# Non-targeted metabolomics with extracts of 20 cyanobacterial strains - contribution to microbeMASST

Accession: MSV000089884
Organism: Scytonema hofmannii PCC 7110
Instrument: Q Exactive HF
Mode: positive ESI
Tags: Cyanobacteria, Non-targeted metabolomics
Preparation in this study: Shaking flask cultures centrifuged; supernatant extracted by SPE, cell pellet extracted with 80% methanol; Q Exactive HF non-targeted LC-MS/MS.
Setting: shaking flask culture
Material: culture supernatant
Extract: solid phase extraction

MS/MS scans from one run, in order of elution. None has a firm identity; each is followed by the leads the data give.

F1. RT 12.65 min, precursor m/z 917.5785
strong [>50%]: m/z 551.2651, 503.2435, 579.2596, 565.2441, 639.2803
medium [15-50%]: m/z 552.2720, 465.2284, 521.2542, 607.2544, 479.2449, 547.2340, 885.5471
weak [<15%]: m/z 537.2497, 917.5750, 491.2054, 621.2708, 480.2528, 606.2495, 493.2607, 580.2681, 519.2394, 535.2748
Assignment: Tentative composition C56H77N4O7+. Confidence 0.54.
Peak assignments: 917.5750: precursor; 621.2708: C36H37N4O6+; 606.2495: C37H36NO7+; 565.2441: C33H33N4O5+; 552.2720: C30H38N3O7+; 551.2651: C33H35N4O4+; 547.2340: C33H31N4O4+; 537.2497: C32H33N4O4+; 521.2542: C31H37O7+; 503.2435: C31H35O6+; 491.2054: C27H29N3O6+•
Candidates for C56H76N4O7 [M+H]+, with the chance of each: C=Cc1c(C)c2cc3nc(c4c5nc(cc6[nH]c(cc1[nH]2)c(C)c6CC)C(C)=C5C(=O)OC4(OC)C(=O)OC)C(CCC(=O)OCC=C(C)CCCC(C)CCCC(C)CCCC(C)C)C3C 0.27; C=Cc1c2[nH]c(c1C)C=C1N=C(C(=C(O)C(=O)OC)C3=NC(=CC4=NC(=C2)C(C)=C4CC)C(C)=C3C(=O)OC)C(CCC(=O)OCC=C(C)CCCC(C)CCCC(C)CCCC(C)C)C1C 0.04; other 0.69

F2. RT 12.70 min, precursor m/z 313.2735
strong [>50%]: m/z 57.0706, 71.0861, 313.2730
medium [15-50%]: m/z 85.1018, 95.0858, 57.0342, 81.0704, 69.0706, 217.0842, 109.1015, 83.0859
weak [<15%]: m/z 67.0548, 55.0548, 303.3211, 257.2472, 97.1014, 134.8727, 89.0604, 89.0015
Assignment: Probably MG 16:0, C19H38O4, as [M+H-H2O]+. Confidence 0.83.
Peak assignments: 313.2730: precursor; 257.2472: C16H33O2+ (C3H4O lost); 109.1015: C8H13+; 97.1014: C7H13+; 95.0858: C7H11+; 85.1018: C6H13+; 83.0859: C6H11+; 81.0704: C6H9+; 71.0861: C5H11+; 69.0706: C5H9+; 67.0548: C5H7+; 57.0706: C4H9+; 57.0342: C3H5O+; 55.0548: C4H7+

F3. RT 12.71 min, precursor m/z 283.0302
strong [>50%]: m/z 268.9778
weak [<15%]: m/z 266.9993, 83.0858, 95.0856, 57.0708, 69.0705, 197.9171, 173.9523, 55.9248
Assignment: Fragments with one fitting formula: 69.0705 C5H9+.

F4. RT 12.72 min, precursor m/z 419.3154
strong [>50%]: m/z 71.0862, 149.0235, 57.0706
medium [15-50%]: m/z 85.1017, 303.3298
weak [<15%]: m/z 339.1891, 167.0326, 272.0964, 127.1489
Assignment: Fragments with one fitting formula: 85.1017 C6H13+, 71.0862 C5H11+.

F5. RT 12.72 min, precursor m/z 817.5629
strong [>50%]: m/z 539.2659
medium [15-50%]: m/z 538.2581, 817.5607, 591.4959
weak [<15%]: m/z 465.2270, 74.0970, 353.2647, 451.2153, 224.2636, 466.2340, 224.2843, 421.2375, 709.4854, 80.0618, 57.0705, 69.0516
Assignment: Fragments with one fitting formula: 74.0970 C4H12N+, 57.0705 C4H9+.

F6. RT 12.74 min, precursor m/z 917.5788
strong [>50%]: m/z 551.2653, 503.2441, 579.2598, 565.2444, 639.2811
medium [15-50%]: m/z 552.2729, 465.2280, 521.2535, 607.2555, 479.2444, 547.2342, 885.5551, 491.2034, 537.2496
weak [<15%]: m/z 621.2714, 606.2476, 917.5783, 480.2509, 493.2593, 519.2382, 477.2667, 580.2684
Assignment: Tentative composition C56H77N4O7+. Confidence 0.54.
Peak assignments: 917.5783: precursor; 885.5551: C55H73N4O6+ (CH4O lost); 639.2811: C36H39N4O7+; 621.2714: C36H37N4O6+; 607.2555: C35H35N4O6+; 606.2476: C35H34N4O6+•; 579.2598: C34H35N4O5+; 565.2444: C33H33N4O5+; 552.2729: C30H38N3O7+; 551.2653: C33H35N4O4+; 547.2342: C33H31N4O4+; 537.2496: C32H33N4O4+; 521.2535: C31H37O7+; 519.2382: C31H35O7+; 493.2593: C30H37O6+; 480.2509: C27H34N3O5+; 477.2667: C31H33N4O+; 465.2280: C28H33O6+
Candidates for C56H76N4O7 [M+H]+, with the chance of each: C=Cc1c(C)c2cc3nc(c4c5nc(cc6[nH]c(cc1[nH]2)c(C)c6CC)C(C)=C5C(=O)OC4(OC)C(=O)OC)C(CCC(=O)OCC=C(C)CCCC(C)CCCC(C)CCCC(C)C)C3C 0.27; C=Cc1c2[nH]c(c1C)C=C1N=C(C(=C(O)C(=O)OC)C3=NC(=CC4=NC(=C2)C(C)=C4CC)C(C)=C3C(=O)OC)C(CCC(=O)OCC=C(C)CCCC(C)CCCC(C)CCCC(C)C)C1C 0.04; other 0.69

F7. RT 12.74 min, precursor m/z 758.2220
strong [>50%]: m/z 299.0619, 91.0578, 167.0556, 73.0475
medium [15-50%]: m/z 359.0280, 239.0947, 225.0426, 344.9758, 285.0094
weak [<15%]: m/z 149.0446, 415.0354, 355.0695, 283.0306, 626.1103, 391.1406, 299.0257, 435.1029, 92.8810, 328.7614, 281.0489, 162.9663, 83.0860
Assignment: Reads as siloxane background ion. Confidence 0.95.

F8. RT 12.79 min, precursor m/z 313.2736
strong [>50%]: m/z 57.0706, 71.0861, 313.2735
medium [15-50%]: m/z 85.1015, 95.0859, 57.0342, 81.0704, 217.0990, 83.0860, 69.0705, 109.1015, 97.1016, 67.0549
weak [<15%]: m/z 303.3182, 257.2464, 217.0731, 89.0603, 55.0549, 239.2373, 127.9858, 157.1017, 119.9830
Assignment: Probably MG 16:0, C19H38O4, as [M+H-H2O]+. Confidence 0.83.
Peak assignments: 313.2735: precursor; 239.2373: C16H31O+ (C3H6O2 lost); 109.1015: C8H13+; 97.1016: C7H13+; 95.0859: C7H11+; 85.1015: C6H13+; 83.0860: C6H11+; 81.0704: C6H9+; 71.0861: C5H11+; 69.0705: C5H9+; 67.0549: C5H7+; 57.0706: C4H9+; 57.0342: C3H5O+; 55.0549: C4H7+

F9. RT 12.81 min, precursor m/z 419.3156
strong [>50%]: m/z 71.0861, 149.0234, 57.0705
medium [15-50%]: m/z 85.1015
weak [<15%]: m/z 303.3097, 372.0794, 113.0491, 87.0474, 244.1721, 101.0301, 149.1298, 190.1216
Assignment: Fragments with one fitting formula: 85.1015 C6H13+, 71.0861 C5H11+.

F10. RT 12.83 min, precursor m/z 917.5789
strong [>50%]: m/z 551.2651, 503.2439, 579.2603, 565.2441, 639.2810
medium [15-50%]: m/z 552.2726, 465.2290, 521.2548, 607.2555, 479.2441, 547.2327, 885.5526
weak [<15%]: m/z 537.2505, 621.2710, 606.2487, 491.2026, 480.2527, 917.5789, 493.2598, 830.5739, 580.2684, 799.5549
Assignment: Tentative composition C56H77N4O7+. Confidence 0.54.
Peak assignments: 917.5789: precursor; 885.5526: C55H73N4O6+ (CH4O lost); 830.5739: C55H76NO5+ (CHN3O2 lost); 799.5549: C52H71N4O3+; 639.2810: C36H39N4O7+; 621.2710: C36H37N4O6+; 607.2555: C35H35N4O6+; 579.2603: C34H35N4O5+; 565.2441: C33H33N4O5+; 552.2726: C30H38N3O7+; 551.2651: C33H35N4O4+; 547.2327: C30H33N3O7+•; 537.2505: C32H33N4O4+; 491.2026: C36H27O2+
Candidates for C56H76N4O7 [M+H]+, with the chance of each: C=Cc1c(C)c2cc3nc(c4c5nc(cc6[nH]c(cc1[nH]2)c(C)c6CC)C(C)=C5C(=O)OC4(OC)C(=O)OC)C(CCC(=O)OCC=C(C)CCCC(C)CCCC(C)CCCC(C)C)C3C 0.27; C=Cc1c2[nH]c(c1C)C=C1N=C(C(=C(O)C(=O)OC)C3=NC(=CC4=NC(=C2)C(C)=C4CC)C(C)=C3C(=O)OC)C(CCC(=O)OCC=C(C)CCCC(C)CCCC(C)CCCC(C)C)C1C 0.04; other 0.69

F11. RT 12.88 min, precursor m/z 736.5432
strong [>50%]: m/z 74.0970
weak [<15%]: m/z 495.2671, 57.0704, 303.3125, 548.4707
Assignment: Fragments with one fitting formula: 74.0970 C4H12N+, 57.0704 C4H9+.

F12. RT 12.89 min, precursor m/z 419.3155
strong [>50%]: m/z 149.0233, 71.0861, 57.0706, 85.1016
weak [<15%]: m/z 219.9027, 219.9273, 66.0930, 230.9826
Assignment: Fragments with one fitting formula: 149.0233 C8H5O3+, 85.1016 C6H13+, 71.0861 C5H11+. Possible markers: 149.0233 (phthalate).

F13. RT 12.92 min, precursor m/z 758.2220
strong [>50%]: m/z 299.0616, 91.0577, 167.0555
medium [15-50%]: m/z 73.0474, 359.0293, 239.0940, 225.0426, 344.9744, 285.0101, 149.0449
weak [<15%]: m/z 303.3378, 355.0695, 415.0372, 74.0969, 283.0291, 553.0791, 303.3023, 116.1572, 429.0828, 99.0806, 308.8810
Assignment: Reads as siloxane background ion. Confidence 0.95.

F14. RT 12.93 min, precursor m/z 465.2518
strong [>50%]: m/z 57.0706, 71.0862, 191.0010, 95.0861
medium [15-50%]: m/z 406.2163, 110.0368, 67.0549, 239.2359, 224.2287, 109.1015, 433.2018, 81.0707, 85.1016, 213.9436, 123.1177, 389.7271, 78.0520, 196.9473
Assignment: Fragments with one fitting formula: 109.1015 C8H13+, 95.0861 C7H11+, 85.1016 C6H13+.

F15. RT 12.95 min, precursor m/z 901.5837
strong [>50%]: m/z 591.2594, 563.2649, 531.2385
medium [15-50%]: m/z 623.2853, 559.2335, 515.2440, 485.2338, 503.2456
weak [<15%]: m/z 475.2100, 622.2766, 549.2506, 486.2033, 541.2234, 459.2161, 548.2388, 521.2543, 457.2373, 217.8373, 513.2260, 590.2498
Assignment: Ion C56H77N4O6+, likely [M+H]+ of C56H76N4O6; structure open. Likely class: Tetrapyrroles and derivatives. Confidence 0.94.
Peak assignments: 563.2649: C34H35N4O4+; 559.2335: C34H31N4O4+; 549.2506: C33H33N4O4+; 531.2385: C30H33N3O6+•; 521.2543: C32H33N4O3+; 503.2456: C32H31N4O2+; 486.2033: C28H28N3O5+; 475.2100: C27H29N3O5+•; 457.2373: C30H33O4+

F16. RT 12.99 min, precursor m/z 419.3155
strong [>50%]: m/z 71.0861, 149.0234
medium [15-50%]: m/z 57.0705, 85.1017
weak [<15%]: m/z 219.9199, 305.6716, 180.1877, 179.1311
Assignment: Fragments with one fitting formula: 149.0234 C8H5O3+, 85.1017 C6H13+, 71.0861 C5H11+. Possible markers: 149.0234 (phthalate).

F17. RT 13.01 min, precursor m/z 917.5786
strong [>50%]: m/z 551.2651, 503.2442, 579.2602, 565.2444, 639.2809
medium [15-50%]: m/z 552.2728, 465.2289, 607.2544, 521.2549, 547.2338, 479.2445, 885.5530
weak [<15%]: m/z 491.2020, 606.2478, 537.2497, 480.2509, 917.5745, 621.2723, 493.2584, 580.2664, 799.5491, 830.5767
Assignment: Tentative composition C56H77N4O7+. Confidence 0.54.
Peak assignments: 917.5745: precursor; 885.5530: C55H73N4O6+ (CH4O lost); 639.2809: C36H39N4O7+; 621.2723: C36H37N4O6+; 606.2478: C35H34N4O6+•; 579.2602: C34H35N4O5+; 565.2444: C33H33N4O5+; 552.2728: C30H38N3O7+; 551.2651: C33H35N4O4+; 547.2338: C33H31N4O4+; 537.2497: C32H33N4O4+; 491.2020: C36H27O2+; 480.2509: C27H34N3O5+
Candidates for C56H76N4O7 [M+H]+, with the chance of each: C=Cc1c(C)c2cc3nc(c4c5nc(cc6[nH]c(cc1[nH]2)c(C)c6CC)C(C)=C5C(=O)OC4(OC)C(=O)OC)C(CCC(=O)OCC=C(C)CCCC(C)CCCC(C)CCCC(C)C)C3C 0.27; C=Cc1c2[nH]c(c1C)C=C1N=C(C(=C(O)C(=O)OC)C3=NC(=CC4=NC(=C2)C(C)=C4CC)C(C)=C3C(=O)OC)C(CCC(=O)OCC=C(C)CCCC(C)CCCC(C)CCCC(C)C)C1C 0.04; other 0.69

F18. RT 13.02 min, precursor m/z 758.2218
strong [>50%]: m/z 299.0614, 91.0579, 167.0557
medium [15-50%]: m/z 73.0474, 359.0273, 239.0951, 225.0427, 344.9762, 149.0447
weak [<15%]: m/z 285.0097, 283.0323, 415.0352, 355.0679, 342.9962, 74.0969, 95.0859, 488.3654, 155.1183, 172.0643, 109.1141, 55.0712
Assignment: Reads as siloxane background ion. Confidence 0.95.

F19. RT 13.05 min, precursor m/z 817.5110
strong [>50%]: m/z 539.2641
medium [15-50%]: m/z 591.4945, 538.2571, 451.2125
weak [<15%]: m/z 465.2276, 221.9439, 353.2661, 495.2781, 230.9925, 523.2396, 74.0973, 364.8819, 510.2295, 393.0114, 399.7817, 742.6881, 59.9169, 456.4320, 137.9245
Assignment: Ion formula C41H78NaO12S+; adduct and structure open. This ion alone may not settle the call. Some main peaks are unassigned, so the spectrum may be mixed.

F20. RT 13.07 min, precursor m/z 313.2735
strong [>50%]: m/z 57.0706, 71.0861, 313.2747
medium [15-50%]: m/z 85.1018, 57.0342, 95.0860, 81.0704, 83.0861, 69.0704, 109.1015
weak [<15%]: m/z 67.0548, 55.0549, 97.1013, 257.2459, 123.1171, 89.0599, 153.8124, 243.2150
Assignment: Probably MG 16:0, C19H38O4, as [M+H-H2O]+. Confidence 0.84.
Peak assignments: 313.2747: precursor; 123.1171: C9H15+; 109.1015: C8H13+; 97.1013: C7H13+; 95.0860: C7H11+; 85.1018: C6H13+; 83.0861: C6H11+; 81.0704: C6H9+; 71.0861: C5H11+; 69.0704: C5H9+; 67.0548: C5H7+; 57.0706: C4H9+; 57.0342: C3H5O+; 55.0549: C4H7+

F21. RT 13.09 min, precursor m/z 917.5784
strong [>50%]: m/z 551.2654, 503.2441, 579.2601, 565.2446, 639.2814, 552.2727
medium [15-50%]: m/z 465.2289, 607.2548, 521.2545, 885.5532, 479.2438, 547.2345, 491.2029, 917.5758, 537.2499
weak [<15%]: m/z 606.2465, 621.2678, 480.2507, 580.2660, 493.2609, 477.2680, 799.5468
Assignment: Tentative composition C56H77N4O7+. Confidence 0.54.
Peak assignments: 917.5758: precursor; 885.5532: C55H73N4O6+ (CH4O lost); 639.2814: C36H39N4O7+; 607.2548: C35H35N4O6+; 579.2601: C34H35N4O5+; 565.2446: C33H33N4O5+; 552.2727: C30H38N3O7+; 551.2654: C33H35N4O4+; 547.2345: C33H31N4O4+; 537.2499: C32H33N4O4+; 491.2029: C36H27O2+; 480.2507: C27H34N3O5+
Candidates for C56H76N4O7 [M+H]+, with the chance of each: C=Cc1c(C)c2cc3nc(c4c5nc(cc6[nH]c(cc1[nH]2)c(C)c6CC)C(C)=C5C(=O)OC4(OC)C(=O)OC)C(CCC(=O)OCC=C(C)CCCC(C)CCCC(C)CCCC(C)C)C3C 0.27; C=Cc1c2[nH]c(c1C)C=C1N=C(C(=C(O)C(=O)OC)C3=NC(=CC4=NC(=C2)C(C)=C4CC)C(C)=C3C(=O)OC)C(CCC(=O)OCC=C(C)CCCC(C)CCCC(C)CCCC(C)C)C1C 0.04; other 0.69

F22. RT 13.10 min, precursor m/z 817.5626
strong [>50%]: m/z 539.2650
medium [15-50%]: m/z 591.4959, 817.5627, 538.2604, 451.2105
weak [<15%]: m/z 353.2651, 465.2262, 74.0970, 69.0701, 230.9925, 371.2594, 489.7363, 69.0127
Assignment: Fragments with one fitting formula: 74.0970 C4H12N+, 69.0701 C5H9+.
